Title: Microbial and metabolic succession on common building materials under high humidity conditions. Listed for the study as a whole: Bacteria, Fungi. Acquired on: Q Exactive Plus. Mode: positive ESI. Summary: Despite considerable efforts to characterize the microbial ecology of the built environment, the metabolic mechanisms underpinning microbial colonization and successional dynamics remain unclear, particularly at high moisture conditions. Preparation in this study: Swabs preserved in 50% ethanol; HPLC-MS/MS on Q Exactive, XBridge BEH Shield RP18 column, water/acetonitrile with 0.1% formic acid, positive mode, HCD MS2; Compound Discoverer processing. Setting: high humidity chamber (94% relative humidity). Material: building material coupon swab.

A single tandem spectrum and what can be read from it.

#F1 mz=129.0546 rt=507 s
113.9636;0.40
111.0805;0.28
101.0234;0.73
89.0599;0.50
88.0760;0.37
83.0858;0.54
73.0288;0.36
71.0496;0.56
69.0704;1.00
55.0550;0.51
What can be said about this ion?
Likely formula C6H8O3 ([M+H]+, ion C6H9O3+).
Annotated peaks: m/z 101.0234 C4H5O3+ loss of C2H4 | m/z 73.0288 C3H5O2+ loss of C3H4O | m/z 71.0496 C4H7O+ loss of C2H2O2 | m/z 55.0550 C4H7+ loss of C2H2O3
